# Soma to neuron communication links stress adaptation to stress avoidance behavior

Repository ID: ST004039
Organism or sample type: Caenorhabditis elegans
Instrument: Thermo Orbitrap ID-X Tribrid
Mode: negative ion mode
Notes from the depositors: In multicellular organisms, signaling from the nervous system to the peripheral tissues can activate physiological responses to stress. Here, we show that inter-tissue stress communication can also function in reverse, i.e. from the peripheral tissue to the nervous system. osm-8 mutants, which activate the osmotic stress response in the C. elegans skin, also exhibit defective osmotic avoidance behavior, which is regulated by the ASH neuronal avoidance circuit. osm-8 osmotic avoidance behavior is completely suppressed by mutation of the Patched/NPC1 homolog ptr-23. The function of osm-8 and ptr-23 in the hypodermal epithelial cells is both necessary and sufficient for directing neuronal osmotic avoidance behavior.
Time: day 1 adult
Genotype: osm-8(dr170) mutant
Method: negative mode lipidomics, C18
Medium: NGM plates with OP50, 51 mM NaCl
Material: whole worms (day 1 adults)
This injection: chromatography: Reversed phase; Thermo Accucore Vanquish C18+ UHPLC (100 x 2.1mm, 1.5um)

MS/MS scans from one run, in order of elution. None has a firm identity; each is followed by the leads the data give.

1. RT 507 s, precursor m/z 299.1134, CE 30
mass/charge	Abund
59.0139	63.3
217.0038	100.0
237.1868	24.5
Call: Ion formula probably C14H19O7-. A better scan would help confirm this. The spectrum may be mixed.

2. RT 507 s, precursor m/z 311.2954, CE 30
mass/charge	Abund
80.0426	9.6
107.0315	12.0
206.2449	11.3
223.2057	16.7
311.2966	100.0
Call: Ion formula probably C20H39O2-. The spectrum may be mixed.

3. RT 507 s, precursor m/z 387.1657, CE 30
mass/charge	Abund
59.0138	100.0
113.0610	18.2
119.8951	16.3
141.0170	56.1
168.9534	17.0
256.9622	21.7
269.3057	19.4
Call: The ion is C18H27O9-. A better scan would help confirm this. The spectrum may be mixed.

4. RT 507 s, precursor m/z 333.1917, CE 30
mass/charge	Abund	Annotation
50.9548	21.1
57.0346	38.1	C3H5O-
59.0137	100.0	C2H3O2-
87.0087	31.8	C3H3O3-
113.0613	26.6	C6H9O2-
333.1949	47.8	C16H29O7- (precursor)
Call: Ion formula probably C16H29O7-. A better scan would help confirm this. Estimated probability 0.83. The spectrum may be mixed.

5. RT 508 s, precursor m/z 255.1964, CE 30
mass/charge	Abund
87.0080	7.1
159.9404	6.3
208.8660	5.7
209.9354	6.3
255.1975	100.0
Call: The ion is C15H27O3-. The spectrum may be mixed.

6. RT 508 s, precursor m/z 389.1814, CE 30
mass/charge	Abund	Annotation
59.0138	100.0	C2H3O2-
68.0927	6.5
87.0090	8.2	C3H3O3-
113.0610	6.4	C6H9O2-
249.0464	6.4
380.7600	6.5
Call: Ion formula probably C18H29O9-. Estimated probability 0.86. The spectrum may be mixed.

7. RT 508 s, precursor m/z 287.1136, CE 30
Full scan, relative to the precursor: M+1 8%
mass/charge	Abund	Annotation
59.0138	100.0	C2H3O2-
99.0455	7.8	C5H7O2- loss of C8H12O5
102.9099	4.4
113.0604	6.5	C6H9O2- loss of C7H10O5
117.1337	4.9
203.9739	5.0
227.9738	11.7
287.1144	12.5	C13H19O7- (precursor)
Call: Ion formula probably C13H19O7-. Estimated probability 0.56.

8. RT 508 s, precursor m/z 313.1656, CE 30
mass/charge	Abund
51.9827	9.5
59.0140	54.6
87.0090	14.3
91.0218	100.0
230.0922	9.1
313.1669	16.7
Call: Ion formula probably C16H25O6-. A better scan would help confirm this. The spectrum may be mixed.

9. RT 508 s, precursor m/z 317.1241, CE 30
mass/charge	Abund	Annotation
57.0346	22.7	C3H5O-
59.0138	100.0	C2H3O2-
63.9558	14.9
77.0668	14.9
87.0090	34.1	C3H3O3-
99.0454	61.9	C5H7O2-
113.0610	30.7	C6H9O2-
151.8396	13.7
247.8005	15.0
Call: Ion formula probably C14H21O8-. Estimated probability 0.57. The spectrum may be mixed.

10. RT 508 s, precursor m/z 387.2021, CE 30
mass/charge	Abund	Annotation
59.0137	100.0	C2H3O2-
99.8539	16.7
108.0269	16.2
141.0170	25.5
387.2035	47.1	C19H31O8- (precursor)
Call: Ion formula probably C19H31O8-. Estimated probability 0.90. The spectrum may be mixed.

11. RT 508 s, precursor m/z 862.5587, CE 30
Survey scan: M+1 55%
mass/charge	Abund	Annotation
139.8789	21.9
279.2331	100.0	C18H31O2-
301.2184	94.2
326.8461	24.6
574.9478	25.9
639.0103	23.3
Call: Tentatively the lipid PE 42:7 (C47H80NO8P, [M+HCOO]-). Estimated probability 0.69.

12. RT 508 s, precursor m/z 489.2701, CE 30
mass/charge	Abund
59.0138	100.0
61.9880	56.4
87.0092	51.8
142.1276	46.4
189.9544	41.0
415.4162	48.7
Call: Ion formula probably C24H41O10-. A better scan would help confirm this. The spectrum may be mixed.

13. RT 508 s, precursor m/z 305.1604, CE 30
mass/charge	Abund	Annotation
57.0347	23.8	C3H5O-
59.0138	100.0	C2H3O2-
113.0612	34.3	C6H9O2- loss of C8H16O5
141.0173	66.2
194.2093	16.5
224.1750	17.8
277.9006	18.4
Call: Ion formula probably C14H25O7-. A better scan would help confirm this. Estimated probability 0.88. The spectrum may be mixed.

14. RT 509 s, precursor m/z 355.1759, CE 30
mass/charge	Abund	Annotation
59.0138	100.0	C2H3O2-
59.9984	43.3
82.9551	40.2
Call: Ion formula probably C18H27O7-. Estimated probability 0.82. The spectrum may be mixed.

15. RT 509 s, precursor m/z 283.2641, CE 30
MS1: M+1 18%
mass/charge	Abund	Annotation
57.0345	0.5	C3H5O-
83.0501	0.9	C5H7O-
99.0450	0.5	C5H7O2- loss of C13H28
201.0247	0.6
283.2642	100.0	C18H35O2- (precursor)
Call: Ion formula probably C18H35O2-. Estimated probability 0.90.

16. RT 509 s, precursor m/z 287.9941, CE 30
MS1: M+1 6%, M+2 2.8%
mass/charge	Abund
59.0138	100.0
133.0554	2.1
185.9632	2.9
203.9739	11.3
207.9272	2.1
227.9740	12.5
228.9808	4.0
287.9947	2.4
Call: Neutral losses: C2H4O2 to 227.9740. Ranked ion formulas (unconfirmed): C8H8N3O5P2- 0.64; C6H11NO8PS- 0.30. The first would be C8H9N3O5P2 as [M-H]-. Under C8H8N3O5P2-: peaks explained: 227.9740 C6H4N3O3P2-, 203.9739 C4H4N3O3P2-, 59.0138 C2H3O2-. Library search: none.
